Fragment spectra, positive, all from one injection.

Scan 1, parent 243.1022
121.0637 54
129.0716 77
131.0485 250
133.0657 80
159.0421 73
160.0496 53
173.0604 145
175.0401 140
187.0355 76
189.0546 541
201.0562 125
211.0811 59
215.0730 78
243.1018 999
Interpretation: Ion formula C15H15O3+; adduct and structure open. This scan alone may not settle the call. Retention time: 495 s.
Peak formulas, by exact mass: 121.0637 C8H9O+; 131.0485 C9H7O+; 173.0604 C11H9O2+; 189.0546 C11H9O3+; 243.1018 C15H15O3+ (precursor)

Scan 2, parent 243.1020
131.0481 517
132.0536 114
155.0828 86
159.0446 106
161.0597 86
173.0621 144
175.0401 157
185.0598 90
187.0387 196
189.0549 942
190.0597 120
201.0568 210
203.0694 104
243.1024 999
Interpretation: Ion formula C15H15O3+; adduct and structure open. This scan alone may not settle the call. Retention time: 494 s.
Peak formulas, by exact mass: 131.0481 C9H7O+; 159.0446 C10H7O2+; 161.0597 C10H9O2+; 185.0598 C12H9O2+; 187.0387 C11H7O3+; 189.0549 C11H9O3+; 203.0694 C12H11O3+; 243.1024 C15H15O3+ (precursor)

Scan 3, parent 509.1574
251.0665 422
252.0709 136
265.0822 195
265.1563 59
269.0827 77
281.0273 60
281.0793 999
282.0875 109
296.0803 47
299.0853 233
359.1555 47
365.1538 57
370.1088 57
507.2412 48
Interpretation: Tentative composition C26H30KO8+. This scan alone may not settle the call. Retention time: 503 s.
Peak formulas, by exact mass: 282.0875 C17H14O4+•

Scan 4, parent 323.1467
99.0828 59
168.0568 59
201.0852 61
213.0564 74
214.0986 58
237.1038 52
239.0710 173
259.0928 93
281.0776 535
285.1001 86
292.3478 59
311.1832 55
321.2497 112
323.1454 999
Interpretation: No annotation. Retention time: 484 s.

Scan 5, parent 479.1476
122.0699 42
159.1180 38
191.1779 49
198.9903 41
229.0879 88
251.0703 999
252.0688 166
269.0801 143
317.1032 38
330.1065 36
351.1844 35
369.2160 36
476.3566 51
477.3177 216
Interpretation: Tentative composition C28H24NaO6+. This scan alone may not settle the call. Retention time: 502 s.
Peak formulas, by exact mass: 251.0703 C16H11O3+; 269.0801 C16H13O4+

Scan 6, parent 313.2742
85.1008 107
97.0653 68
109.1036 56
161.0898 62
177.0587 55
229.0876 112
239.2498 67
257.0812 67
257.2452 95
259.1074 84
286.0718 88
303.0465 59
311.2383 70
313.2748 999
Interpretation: Tentative composition C19H37O3+. Retention time: 509 s.

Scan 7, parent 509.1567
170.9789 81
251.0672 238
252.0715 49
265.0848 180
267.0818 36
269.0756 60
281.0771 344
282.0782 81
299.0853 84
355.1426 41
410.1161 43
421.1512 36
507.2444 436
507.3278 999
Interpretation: Ion formula C29H26NaO7+; adduct and structure open. This scan alone may not settle the call. Much of the strong signal is not assigned to this ion. Retention time: 485 s.

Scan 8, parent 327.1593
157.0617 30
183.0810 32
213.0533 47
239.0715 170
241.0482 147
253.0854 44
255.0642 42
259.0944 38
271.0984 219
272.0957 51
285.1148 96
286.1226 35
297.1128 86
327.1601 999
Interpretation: Ion formula C20H23O4+; adduct and structure open. This scan alone may not settle the call. Retention time: 480 s.

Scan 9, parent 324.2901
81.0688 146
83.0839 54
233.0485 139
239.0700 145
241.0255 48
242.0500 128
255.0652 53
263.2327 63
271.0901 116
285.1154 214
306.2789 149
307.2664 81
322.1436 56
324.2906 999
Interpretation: Ion formula C20H38NO2+; adduct and structure open. Retention time: 488 s.

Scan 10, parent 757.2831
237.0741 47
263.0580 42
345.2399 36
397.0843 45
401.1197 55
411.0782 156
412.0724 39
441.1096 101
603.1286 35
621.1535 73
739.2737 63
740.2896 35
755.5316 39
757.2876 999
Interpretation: Precursor loses H2O to 739.2737. Retention time: 502 s.

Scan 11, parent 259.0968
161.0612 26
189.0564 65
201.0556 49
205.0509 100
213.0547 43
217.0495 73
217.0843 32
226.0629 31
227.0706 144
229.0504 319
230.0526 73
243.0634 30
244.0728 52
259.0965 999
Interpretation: Precursor loses CH4O to 227.0706, C3H6 to 217.0495, C2H6O to 213.0547. Retention time: 489 s.

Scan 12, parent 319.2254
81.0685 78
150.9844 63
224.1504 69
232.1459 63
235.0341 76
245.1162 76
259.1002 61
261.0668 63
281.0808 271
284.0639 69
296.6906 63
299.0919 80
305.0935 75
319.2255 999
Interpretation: Tentative composition C20H31O3+. This scan alone may not settle the call. Retention time: 479 s.

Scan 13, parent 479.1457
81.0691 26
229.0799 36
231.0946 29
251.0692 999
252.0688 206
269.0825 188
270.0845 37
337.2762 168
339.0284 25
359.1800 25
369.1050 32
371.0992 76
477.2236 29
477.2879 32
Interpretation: Tentative composition C28H24NaO6+. This scan alone may not settle the call. Retention time: 485 s.
Peak formulas, by exact mass: 251.0692 C16H11O3+

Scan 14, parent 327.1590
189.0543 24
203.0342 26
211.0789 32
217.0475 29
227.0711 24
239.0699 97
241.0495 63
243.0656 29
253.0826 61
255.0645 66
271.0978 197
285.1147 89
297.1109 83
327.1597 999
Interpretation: Ion formula C20H23O4+; adduct and structure open. This scan alone may not settle the call. Retention time: 478 s.

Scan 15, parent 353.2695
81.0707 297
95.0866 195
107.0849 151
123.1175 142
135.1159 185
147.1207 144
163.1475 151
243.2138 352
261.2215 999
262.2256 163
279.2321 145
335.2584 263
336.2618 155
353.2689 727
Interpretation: Tentatively the lipid MG 18:3 (C21H36O4, [M+H]+). Retention time: 483 s.
Peak formulas, by exact mass: 81.0707 C6H9+; 107.0849 C8H11+; 123.1175 C9H15+; 135.1159 C10H15+; 163.1475 C12H19+; 261.2215 C18H29O+; 279.2321 C18H31O2+; 335.2584 C21H35O3+; 353.2689 C21H37O4+ (precursor)

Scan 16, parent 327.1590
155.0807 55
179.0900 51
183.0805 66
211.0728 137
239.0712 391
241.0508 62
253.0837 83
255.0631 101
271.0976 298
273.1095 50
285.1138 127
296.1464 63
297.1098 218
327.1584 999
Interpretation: Ion formula C20H23O4+; adduct and structure open. This scan alone may not settle the call. Retention time: 481 s.

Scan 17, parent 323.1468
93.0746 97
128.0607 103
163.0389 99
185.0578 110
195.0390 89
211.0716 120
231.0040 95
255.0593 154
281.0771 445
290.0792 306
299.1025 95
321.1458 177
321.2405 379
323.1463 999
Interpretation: Unassigned. Retention time: 502 s.

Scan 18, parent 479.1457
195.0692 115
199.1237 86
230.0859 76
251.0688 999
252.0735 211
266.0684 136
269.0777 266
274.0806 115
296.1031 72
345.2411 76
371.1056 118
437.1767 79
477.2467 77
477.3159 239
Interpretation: Tentative composition C28H24NaO6+. This scan alone may not settle the call. Retention time: 503 s.

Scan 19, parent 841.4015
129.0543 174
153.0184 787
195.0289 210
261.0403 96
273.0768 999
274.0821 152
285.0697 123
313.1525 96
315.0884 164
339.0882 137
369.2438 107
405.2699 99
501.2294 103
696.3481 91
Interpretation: Tentative composition C45H61O15+. This scan alone may not settle the call. Retention time: 479 s.

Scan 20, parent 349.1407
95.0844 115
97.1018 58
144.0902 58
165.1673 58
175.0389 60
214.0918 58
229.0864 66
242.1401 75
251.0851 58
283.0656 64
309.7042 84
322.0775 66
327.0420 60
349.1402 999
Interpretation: Ion formula C20H22NaO4+; adduct and structure open. Another ion of the same compound would help confirm this. Retention time: 481 s.

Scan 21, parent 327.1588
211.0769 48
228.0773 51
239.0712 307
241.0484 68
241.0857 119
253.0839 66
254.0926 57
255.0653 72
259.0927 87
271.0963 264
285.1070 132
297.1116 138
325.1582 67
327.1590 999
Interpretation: Ion formula C20H23O4+; adduct and structure open. This scan alone may not settle the call. Retention time: 482 s.

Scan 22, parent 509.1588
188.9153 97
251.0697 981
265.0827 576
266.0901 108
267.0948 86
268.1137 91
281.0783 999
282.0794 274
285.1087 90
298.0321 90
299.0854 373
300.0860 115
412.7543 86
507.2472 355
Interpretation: Tentative composition C26H30KO8+. This scan alone may not settle the call. Retention time: 506 s.
Peak formulas, by exact mass: 251.0697 C16H11O3+; 265.0827 C12H18KO4+; 281.0783 C12H18KO5+; 285.1087 C12H22KO5+

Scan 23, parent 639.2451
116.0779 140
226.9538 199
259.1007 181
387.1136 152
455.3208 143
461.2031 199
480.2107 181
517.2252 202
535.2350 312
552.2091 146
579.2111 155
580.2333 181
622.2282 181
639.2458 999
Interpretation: Ion formula C35H35N4O8+; adduct and structure open. This scan alone may not settle the call. Retention time: 508 s.

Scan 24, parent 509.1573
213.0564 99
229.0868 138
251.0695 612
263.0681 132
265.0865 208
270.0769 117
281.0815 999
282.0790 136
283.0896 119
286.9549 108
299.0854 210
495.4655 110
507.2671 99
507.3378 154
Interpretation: Tentative composition C26H30KO8+. Retention time: 504 s.
Peak formulas, by exact mass: 251.0695 C16H11O3+; 263.0681 C12H16KO4+; 265.0865 C17H13O3+; 281.0815 C17H13O4+; 282.0790 C19H15K+•

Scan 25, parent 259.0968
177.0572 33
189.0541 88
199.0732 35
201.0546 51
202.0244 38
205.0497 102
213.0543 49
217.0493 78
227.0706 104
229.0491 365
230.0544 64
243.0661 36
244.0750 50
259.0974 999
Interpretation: Ion C15H15O4+, likely [M+H]+ of C15H14O4; structure open. Likely class: Coumarins and derivatives. Retention time: 492 s.
Peak formulas, by exact mass: 189.0541 C11H9O3+; 201.0546 C12H9O3+; 205.0497 C11H9O4+; 213.0543 C13H9O3+; 217.0493 C12H9O4+; 227.0706 C14H11O3+; 229.0491 C13H9O4+; 259.0974 C15H15O4+ (precursor)
Chance of each structure for C15H14O4 [M+H]+: Xanthoxyletin, COc1c2c(cc3oc(=O)ccc13)OC(C)(C)C=C2, p=24%; 5-Methoxyseselin, COc1cc2c(c3oc(=O)ccc13)C=CC(C)(C)O2, p=7%; not listed, p=69%

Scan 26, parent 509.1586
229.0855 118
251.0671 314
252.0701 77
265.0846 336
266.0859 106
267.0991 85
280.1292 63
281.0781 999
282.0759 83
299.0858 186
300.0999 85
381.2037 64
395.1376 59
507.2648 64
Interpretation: Tentative composition C26H30KO8+. This scan alone may not settle the call. Retention time: 502 s.
Peak formulas, by exact mass: 229.0855 C14H13O3+; 251.0671 C11H16KO4+; 267.0991 C12H20KO4+; 281.0781 C12H18KO5+

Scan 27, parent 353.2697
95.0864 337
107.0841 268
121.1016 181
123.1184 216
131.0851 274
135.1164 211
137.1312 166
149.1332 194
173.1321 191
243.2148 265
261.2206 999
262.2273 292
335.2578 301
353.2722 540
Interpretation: Precursor loses H2O to 335.2578. Low-mass fragments fit 135.1164 C10H15+, 131.0851 C10H11+, 121.1016 C9H13+. Retention time: 484 s.

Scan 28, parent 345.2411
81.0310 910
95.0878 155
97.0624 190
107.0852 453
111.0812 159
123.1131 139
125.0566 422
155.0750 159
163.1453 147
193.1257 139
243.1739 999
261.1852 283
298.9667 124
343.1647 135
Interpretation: Tentative composition C20H34NaO3+. This scan alone may not settle the call. Retention time: 495 s.
Peak formulas, by exact mass: 81.0310 C3H6NaO+; 97.0624 C4H10NaO+; 107.0852 C8H11+; 111.0812 C7H11O+; 125.0566 C5H10NaO2+; 243.1739 C17H23O+; 261.1852 C17H25O2+

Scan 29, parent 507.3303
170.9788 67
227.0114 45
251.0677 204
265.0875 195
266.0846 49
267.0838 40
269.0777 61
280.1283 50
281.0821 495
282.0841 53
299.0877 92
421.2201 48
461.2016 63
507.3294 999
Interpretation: Tentative composition C27H48NaO7+. Another ion of the same compound would help confirm this. Retention time: 484 s.

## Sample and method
Sample origin: Citrus sinensis
Mass spectrometer: maXis 4G
Preparation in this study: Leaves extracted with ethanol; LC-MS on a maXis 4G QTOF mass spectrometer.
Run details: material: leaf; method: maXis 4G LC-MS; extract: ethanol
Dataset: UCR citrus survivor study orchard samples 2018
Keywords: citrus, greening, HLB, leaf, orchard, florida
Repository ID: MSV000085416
